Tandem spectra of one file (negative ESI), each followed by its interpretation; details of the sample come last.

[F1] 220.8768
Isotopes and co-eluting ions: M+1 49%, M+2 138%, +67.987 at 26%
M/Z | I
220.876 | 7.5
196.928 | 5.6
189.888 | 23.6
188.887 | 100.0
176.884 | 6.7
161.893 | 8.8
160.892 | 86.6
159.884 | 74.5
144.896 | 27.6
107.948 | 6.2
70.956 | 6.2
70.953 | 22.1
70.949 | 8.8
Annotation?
Reads as inorganic or metal-containing ion. Estimated probability 0.80. Elutes at 25.0 min. Collision energy 21.5.

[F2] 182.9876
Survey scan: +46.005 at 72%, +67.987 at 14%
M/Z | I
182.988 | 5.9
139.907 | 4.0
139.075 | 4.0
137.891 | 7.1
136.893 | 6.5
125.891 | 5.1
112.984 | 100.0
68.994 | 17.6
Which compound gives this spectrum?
Reads as inorganic or metal-containing ion. Estimated probability 0.80. Elutes at 24.9 min. Collision energy 21.5.

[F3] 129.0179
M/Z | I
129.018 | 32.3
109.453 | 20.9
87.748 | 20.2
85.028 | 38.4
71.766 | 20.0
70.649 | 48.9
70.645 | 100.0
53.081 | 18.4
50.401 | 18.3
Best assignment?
Reads as inorganic or metal-containing ion. A better scan would help confirm this. Estimated probability 0.78. The spectrum may be mixed. Elutes at 25.0 min. Collision energy 21.5.

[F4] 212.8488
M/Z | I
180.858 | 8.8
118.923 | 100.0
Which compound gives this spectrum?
Reads as inorganic or metal-containing ion. Estimated probability 0.80. The spectrum may be mixed. Elutes at 24.9 min. Collision energy 21.5.

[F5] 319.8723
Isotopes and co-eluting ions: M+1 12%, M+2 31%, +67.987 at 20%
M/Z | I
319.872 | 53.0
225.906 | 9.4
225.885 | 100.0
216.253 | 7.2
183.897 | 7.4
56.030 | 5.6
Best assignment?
Reads as inorganic or metal-containing ion. A better scan would help confirm this. Estimated probability 0.78. Elutes at 24.9 min. Collision energy 21.5.

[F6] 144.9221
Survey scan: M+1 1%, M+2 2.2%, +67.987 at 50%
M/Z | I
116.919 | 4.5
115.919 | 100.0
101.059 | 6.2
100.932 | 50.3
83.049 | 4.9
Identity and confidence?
Reads as inorganic or metal-containing ion. Estimated probability 0.80. Elutes at 24.9 min. Collision energy 21.5.

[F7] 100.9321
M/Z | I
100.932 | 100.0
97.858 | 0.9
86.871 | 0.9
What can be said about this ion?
Reads as inorganic or metal-containing ion. A better scan would help confirm this. Estimated probability 0.78. Elutes at 24.9 min. Collision energy 21.5.

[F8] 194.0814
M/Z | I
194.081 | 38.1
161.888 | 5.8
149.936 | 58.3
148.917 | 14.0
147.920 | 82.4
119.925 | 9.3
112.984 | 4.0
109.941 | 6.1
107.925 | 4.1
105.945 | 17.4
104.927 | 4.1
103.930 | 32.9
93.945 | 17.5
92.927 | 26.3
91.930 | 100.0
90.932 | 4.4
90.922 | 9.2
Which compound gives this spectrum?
Reads as inorganic or metal-containing ion. Estimated probability 0.80. The spectrum may be mixed. Elutes at 24.9 min. Collision energy 21.5.

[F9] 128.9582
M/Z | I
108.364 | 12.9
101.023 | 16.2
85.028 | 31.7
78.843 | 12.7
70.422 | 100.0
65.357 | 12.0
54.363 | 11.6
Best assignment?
Reads as inorganic or metal-containing ion. A better scan would help confirm this. Estimated probability 0.78. The spectrum may be mixed. Elutes at 25.0 min. Collision energy 21.5.

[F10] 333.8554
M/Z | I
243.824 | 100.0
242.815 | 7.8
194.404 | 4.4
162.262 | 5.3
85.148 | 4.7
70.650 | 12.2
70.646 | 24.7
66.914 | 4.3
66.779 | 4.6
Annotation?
Reads as inorganic or metal-containing ion. A better scan would help confirm this. Estimated probability 0.78. Elutes at 24.9 min. Collision energy 21.5.

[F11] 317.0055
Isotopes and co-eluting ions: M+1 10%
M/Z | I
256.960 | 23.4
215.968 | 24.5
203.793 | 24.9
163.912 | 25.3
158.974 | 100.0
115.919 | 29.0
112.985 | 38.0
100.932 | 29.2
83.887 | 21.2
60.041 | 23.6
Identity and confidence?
Reads as inorganic or metal-containing ion. Estimated probability 0.80. Elutes at 24.9 min. Collision energy 21.5.

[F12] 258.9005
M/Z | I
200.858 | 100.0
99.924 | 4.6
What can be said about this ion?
Reads as inorganic or metal-containing ion. A better scan would help confirm this. Estimated probability 0.78. Elutes at 25.0 min. Collision energy 21.5.

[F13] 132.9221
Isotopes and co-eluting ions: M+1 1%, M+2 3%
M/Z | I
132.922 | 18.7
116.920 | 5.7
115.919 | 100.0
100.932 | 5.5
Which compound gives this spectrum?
Reads as inorganic or metal-containing ion. A better scan would help confirm this. Estimated probability 0.76. Elutes at 24.9 min. Collision energy 21.5.

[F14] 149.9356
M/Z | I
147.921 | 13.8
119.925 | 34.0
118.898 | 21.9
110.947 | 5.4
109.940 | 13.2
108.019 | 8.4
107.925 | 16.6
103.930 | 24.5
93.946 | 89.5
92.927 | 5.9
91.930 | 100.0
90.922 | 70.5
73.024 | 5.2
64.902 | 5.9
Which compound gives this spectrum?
Reads as inorganic or metal-containing ion. Estimated probability 0.80. Elutes at 25.0 min. Collision energy 21.5.

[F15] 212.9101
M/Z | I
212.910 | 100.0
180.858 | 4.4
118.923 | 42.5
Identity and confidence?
Reads as inorganic or metal-containing ion. Estimated probability 0.80. Elutes at 24.9 min. Collision energy 21.5.

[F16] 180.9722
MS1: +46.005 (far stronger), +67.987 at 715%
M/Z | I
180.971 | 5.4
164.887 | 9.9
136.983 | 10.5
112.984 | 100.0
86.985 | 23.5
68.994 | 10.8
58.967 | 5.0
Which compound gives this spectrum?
Reads as inorganic or metal-containing ion. Estimated probability 0.80. Elutes at 24.9 min. Collision energy 21.5.

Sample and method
Source: Solanum lycopersicum
Acquired on: Thermo Q Exactive Plus Orbitrap
Preparation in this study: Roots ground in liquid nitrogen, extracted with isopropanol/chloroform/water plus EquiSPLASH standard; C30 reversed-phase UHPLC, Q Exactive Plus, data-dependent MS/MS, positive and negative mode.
Strain: Moneymaker
Method: C30 reversed phase, negative mode
Treatment: control (no waterlogging)
Extract: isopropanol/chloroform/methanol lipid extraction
Material: roots
Data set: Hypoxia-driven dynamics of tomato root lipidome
